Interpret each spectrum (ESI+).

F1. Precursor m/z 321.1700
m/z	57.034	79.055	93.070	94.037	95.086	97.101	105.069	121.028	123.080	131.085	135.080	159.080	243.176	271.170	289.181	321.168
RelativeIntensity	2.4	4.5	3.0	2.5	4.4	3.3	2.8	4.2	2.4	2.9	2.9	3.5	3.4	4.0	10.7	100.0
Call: Best ion formula, uncertain: C18H25O5+. Eluted at 4.5 min.
Peaks:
- 321.168 = precursor
- 159.080 = C11H11O+
- 135.080 = C9H11O+
- 131.085 = C10H11+
- 123.080 = C8H11O+
- 121.028 = C7H5O2+
- 105.069 = C8H9+
- 97.101 = C7H13+
- 95.086 = C7H11+
- 93.070 = C7H9+
- 79.055 = C6H7+
- 57.034 = C3H5O+

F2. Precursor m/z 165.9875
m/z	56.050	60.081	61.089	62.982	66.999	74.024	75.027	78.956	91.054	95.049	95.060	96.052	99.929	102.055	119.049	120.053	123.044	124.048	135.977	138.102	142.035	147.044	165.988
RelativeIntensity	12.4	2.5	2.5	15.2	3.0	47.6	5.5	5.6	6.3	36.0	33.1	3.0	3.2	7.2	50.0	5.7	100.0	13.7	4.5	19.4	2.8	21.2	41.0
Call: Not annotated. Eluted at 0.2 min.

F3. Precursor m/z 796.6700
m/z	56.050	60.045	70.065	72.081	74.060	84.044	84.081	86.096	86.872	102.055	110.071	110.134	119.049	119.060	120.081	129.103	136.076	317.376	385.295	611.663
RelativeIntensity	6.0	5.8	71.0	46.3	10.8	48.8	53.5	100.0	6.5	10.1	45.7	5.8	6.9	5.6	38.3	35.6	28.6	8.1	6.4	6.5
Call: Small ions: 136.076 C8H10NO+, 129.103 C6H13N2O+, 120.081 C8H10N+, 119.060 C7H7N2+, 110.071 C5H8N3+, 102.055 C4H8NO2+, 86.096 C5H12N+, 84.081 C5H10N+, 84.044 C4H6NO+, 74.060 C3H8NO+, 72.081 C4H10N+, 70.065 C4H8N+, 56.050 C3H6N+. Eluted at 4.5 min.

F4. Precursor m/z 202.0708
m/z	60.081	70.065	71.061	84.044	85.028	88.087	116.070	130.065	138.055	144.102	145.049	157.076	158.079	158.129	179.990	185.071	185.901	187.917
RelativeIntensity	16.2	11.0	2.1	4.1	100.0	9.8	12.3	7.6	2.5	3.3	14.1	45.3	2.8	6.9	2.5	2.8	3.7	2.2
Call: Best ion formula, uncertain: C8H12NO5+. Eluted at 0.4 min.
Peaks:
- 145.049 = C6H9O4+ (loss of C2H3NO)
- 116.070 = C5H10NO2+ (loss of C3H2O3)
- 85.028 = C4H5O2+
- 84.044 = C4H6NO+
- 70.065 = C4H8N+

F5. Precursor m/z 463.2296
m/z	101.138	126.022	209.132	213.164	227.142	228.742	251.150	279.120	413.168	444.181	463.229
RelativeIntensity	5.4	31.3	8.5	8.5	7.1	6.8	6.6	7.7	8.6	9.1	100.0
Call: No annotation. Eluted at 4.3 min.

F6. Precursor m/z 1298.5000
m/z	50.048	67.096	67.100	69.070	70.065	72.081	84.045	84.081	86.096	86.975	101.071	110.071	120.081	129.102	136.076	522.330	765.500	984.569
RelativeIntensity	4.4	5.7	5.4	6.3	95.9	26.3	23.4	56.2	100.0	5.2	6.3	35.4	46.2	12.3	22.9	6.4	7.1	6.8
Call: Small ions: 136.076 C8H10NO+, 129.102 C6H13N2O+, 120.081 C8H10N+, 110.071 C5H8N3+, 101.071 C4H9N2O+, 86.096 C5H12N+, 84.081 C5H10N+, 84.045 C4H6NO+, 72.081 C4H10N+, 70.065 C4H8N+, 69.070 C5H9+. Eluted at 4.5 min.

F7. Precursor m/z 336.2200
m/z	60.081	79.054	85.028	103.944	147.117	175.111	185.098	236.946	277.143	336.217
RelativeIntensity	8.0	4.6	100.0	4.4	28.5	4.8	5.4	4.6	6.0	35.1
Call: Tentative formulas, best first: C16H34NO4S+ 0.50. If right, neutral C16H33NO4S, [M+H]+. Assuming C16H34NO4S+: fragment formulas: 175.111 C12H15O+, 147.117 C11H15+, 85.028 C4H5O2+, 79.054 C6H7+, 60.081 C3H10N+. Eluted at 4.0 min.

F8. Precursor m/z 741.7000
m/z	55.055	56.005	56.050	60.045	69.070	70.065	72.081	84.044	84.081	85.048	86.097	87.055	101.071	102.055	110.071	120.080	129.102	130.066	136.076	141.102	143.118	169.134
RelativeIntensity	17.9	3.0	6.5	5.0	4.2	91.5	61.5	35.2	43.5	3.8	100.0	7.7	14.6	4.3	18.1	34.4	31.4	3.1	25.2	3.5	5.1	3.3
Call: Tentative formulas, best first: C52H89N2+ 0.23. Small ions: 143.118 C7H15N2O+, 136.076 C8H10NO+, 129.102 C6H13N2O+, 120.080 C8H10N+, 110.071 C5H8N3+, 101.071 C4H9N2O+, 87.055 C3H7N2O+, 86.097 C5H12N+, 84.081 C5H10N+, 84.044 C4H6NO+, 72.081 C4H10N+, 70.065 C4H8N+, 56.050 C3H6N+, 55.055 C4H7+. Eluted at 4.6 min.

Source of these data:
Species: Mus musculus
Instrument: Q Exactive
Sex: female
Extract: methanol-water (1:1)
Method: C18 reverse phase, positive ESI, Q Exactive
Material: kidney
Data set: ABX 3D Mouse Plates 17-21
Repository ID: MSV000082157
